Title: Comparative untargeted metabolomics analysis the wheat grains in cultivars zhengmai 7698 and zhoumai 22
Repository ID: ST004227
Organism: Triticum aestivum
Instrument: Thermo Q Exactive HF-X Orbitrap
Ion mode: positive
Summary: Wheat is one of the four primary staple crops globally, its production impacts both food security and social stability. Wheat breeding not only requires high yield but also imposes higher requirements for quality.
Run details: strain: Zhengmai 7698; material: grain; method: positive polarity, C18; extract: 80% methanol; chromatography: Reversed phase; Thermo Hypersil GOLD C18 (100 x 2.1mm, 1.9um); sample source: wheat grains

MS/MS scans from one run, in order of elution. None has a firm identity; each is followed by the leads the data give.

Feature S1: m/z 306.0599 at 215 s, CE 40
mass:55.0549 y:0.076 id:C4H7+
mass:55.9351 y:0.127
mass:67.0549 y:0.053 id:C5H7+
mass:69.0705 y:0.058 id:C5H9+
mass:72.9375 y:0.101
mass:81.0705 y:0.055 id:C6H9+
mass:90.9480 y:0.049
mass:98.0600 y:0.141 id:C5H8NO+
mass:132.9588 y:0.049
mass:174.0386 y:1.000
mass:208.8840 y:0.059
mass:215.8722 y:0.101
mass:215.9087 y:0.137
mass:216.8753 y:0.059
mass:232.0034 y:0.085
mass:234.9896 y:0.269
mass:263.9044 y:0.055
mass:273.8909 y:0.078
mass:295.1245 y:0.055
mass:300.9733 y:0.057
mass:303.9866 y:0.157
Identity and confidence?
Best ion formula, uncertain: C10H13KN5O4+. Another ion of the same compound would help confirm this. Confidence 0.52. The spectrum may be mixed.

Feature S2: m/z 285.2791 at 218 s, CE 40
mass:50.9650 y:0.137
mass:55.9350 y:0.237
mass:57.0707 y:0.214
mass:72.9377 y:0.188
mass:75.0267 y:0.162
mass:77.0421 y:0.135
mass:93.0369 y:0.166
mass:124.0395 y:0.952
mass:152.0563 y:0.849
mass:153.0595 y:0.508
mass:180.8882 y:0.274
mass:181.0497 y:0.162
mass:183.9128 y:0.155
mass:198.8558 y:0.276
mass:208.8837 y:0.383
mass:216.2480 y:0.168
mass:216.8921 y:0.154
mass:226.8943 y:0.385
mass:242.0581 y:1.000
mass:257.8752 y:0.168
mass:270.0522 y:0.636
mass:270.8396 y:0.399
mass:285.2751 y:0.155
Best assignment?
By mass alone: 57.0707 C4H9+. The spectrum may be mixed.

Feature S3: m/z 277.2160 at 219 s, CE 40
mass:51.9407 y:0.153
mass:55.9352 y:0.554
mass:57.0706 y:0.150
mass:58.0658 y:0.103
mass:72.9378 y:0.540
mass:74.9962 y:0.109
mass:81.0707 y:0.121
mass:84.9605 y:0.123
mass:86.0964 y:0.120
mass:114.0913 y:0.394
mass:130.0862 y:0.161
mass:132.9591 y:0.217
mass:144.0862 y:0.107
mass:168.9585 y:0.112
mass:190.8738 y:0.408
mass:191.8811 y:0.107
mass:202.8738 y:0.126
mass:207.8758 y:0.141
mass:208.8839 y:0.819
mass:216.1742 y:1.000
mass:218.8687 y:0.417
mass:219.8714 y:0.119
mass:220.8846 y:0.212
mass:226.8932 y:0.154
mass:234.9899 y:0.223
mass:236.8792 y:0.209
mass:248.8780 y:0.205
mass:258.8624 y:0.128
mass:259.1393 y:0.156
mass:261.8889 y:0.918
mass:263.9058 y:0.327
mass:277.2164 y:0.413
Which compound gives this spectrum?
Likely inorganic or metal-containing ion. Confidence 0.80. The spectrum may be mixed.

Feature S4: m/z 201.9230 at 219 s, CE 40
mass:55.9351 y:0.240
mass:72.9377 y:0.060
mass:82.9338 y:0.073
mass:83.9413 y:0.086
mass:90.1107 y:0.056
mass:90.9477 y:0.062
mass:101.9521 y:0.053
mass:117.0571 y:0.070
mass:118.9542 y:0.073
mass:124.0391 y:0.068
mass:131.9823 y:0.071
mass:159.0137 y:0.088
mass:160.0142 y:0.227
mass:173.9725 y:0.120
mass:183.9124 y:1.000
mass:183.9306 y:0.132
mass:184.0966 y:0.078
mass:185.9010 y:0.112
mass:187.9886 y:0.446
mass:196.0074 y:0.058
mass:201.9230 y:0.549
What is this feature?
Likely inorganic or metal-containing ion. Confidence 0.80. The spectrum may be mixed.

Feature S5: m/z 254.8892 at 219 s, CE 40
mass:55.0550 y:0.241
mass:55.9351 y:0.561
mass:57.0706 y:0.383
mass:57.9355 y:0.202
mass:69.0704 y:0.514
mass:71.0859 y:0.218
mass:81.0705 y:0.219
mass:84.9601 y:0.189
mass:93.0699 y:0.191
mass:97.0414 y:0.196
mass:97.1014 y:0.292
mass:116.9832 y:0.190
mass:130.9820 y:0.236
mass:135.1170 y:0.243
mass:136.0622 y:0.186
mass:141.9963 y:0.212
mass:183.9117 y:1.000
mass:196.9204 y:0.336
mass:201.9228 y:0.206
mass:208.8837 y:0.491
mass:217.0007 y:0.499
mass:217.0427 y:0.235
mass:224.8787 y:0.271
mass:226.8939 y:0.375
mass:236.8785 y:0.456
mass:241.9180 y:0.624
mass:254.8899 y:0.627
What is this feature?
Losses from the precursor: H2O to 236.8785, CO to 226.8939, CH2O2 to 208.8837. The spectrum may be mixed.

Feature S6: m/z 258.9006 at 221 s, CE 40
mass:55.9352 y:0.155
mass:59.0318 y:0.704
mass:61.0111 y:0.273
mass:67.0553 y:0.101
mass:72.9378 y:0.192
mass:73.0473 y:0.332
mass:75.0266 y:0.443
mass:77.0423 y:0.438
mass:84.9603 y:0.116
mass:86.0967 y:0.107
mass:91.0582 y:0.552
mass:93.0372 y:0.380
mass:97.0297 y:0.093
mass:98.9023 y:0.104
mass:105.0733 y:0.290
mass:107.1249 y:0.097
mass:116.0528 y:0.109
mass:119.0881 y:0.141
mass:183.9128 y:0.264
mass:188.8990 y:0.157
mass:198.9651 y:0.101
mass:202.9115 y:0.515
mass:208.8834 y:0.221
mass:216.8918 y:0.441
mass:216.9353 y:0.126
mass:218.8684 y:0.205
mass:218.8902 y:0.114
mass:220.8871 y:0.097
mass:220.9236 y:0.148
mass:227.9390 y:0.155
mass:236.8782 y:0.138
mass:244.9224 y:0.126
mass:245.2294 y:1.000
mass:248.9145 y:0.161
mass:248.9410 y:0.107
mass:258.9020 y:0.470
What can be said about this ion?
Losses from the precursor: C2H2O to 216.8918. The spectrum may be mixed.

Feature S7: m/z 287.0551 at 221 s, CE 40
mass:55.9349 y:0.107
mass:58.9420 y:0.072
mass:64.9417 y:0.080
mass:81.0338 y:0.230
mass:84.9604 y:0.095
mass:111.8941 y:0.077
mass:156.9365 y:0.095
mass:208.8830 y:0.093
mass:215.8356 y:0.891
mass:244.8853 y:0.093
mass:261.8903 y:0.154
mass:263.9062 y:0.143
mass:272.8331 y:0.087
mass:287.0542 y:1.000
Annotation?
Likely inorganic or metal-containing ion. Confidence 0.65.

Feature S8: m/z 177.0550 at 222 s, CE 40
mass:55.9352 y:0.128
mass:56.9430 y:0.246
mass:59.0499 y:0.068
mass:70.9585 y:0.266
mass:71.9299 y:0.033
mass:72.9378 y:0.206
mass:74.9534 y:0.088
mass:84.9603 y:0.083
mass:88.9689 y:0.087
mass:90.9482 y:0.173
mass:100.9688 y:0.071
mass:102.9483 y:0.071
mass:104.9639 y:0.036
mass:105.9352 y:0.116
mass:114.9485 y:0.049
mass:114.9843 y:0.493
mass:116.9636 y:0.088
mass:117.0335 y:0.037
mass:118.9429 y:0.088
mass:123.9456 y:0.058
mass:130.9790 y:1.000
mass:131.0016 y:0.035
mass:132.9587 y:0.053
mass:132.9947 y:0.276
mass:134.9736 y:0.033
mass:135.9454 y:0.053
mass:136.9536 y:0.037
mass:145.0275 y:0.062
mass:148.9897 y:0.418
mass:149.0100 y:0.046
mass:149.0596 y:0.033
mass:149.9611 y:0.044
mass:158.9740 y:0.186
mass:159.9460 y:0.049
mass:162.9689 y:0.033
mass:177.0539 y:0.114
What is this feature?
Best ion formula, uncertain: C10H9O3+. Possibly formed in the source. Much of the strong signal is not assigned to this ion. The spectrum may be mixed.

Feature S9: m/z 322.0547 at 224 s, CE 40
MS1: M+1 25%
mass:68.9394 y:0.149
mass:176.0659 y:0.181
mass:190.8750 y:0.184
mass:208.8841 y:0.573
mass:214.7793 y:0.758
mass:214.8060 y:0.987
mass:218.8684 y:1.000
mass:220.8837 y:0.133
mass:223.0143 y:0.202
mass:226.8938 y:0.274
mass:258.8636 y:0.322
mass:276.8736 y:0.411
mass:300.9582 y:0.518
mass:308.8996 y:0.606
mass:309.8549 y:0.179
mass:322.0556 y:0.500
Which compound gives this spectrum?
Composition C10H13KN5O5+; not identified further. Another ion of the same compound would help confirm this. Much of the strong signal is not assigned to this ion.

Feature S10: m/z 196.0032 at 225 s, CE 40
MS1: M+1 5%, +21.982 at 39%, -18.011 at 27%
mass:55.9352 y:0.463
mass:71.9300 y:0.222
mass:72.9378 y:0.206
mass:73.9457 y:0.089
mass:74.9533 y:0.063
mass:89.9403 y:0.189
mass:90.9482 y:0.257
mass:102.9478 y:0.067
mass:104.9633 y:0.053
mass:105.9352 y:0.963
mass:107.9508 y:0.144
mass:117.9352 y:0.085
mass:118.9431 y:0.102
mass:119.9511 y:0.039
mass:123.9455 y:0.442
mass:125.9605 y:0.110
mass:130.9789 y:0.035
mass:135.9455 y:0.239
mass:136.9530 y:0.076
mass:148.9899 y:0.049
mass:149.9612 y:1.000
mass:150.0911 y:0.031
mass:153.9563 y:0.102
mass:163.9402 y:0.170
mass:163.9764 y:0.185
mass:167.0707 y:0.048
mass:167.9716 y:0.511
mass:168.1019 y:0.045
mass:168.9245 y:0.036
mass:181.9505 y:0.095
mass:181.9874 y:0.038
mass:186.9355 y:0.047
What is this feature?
Likely inorganic or metal-containing ion. Confidence 0.80.

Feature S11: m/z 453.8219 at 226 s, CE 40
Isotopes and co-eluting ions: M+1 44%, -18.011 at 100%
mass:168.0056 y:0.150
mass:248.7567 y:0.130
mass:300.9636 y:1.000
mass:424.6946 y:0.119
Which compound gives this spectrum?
Likely inorganic or metal-containing ion. Confidence 0.65.

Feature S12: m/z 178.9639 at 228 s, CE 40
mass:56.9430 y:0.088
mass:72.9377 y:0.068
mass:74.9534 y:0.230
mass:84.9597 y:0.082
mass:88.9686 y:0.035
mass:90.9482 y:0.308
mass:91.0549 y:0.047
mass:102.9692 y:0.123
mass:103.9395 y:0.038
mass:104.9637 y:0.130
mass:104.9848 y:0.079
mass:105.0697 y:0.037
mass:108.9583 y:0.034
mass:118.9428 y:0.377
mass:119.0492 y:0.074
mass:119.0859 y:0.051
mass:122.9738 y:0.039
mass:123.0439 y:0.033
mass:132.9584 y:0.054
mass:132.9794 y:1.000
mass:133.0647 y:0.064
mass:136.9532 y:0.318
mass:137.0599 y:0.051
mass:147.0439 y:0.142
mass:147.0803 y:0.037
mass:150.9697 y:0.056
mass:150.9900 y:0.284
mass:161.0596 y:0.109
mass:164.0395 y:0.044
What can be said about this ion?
Likely inorganic or metal-containing ion. Confidence 0.80. The spectrum may be mixed.

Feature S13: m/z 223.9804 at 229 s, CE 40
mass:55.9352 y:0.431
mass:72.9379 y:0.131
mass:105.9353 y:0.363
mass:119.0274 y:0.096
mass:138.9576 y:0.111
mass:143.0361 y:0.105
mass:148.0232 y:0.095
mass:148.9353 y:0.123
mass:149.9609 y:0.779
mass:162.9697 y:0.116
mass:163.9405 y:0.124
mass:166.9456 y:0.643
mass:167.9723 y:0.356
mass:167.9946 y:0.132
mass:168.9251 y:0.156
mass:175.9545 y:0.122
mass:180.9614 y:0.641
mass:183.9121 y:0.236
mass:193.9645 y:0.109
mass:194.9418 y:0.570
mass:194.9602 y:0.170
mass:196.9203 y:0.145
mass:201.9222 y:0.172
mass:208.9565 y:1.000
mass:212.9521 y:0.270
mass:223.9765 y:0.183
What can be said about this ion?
Likely inorganic or metal-containing ion. Confidence 0.80. The spectrum may be mixed.

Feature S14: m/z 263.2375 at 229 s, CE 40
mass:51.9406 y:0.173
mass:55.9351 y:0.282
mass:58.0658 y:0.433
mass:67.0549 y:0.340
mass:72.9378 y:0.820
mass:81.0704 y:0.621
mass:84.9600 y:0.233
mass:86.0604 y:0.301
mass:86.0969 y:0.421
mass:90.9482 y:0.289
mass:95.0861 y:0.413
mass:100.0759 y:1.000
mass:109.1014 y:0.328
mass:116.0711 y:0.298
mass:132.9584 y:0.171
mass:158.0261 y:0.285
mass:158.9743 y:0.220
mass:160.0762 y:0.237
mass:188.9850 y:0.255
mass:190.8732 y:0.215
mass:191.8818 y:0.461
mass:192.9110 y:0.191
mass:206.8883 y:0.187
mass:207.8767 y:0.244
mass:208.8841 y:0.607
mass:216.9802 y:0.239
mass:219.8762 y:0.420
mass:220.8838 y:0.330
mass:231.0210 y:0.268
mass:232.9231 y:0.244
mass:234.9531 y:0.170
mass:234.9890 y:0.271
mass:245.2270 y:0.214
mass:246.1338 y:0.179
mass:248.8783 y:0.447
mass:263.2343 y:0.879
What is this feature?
By mass alone: 109.1014 C8H13+, 95.0861 C7H11+, 81.0704 C6H9+, 67.0549 C5H7+, 58.0658 C3H8N+. The spectrum may be mixed.

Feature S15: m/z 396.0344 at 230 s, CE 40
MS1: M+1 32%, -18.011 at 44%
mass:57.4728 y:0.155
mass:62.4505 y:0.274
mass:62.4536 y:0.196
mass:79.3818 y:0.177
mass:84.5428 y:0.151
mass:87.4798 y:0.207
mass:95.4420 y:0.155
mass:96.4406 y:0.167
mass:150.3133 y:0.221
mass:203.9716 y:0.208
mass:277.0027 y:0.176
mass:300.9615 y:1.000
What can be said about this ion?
Likely inorganic or metal-containing ion. This scan alone may not settle the call. Confidence 0.78.

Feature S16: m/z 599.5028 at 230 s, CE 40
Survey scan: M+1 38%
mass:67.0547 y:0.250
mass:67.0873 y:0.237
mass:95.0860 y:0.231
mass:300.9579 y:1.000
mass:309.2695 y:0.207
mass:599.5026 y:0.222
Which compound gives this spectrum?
By mass alone: 95.0860 C7H11+, 67.0547 C5H7+.
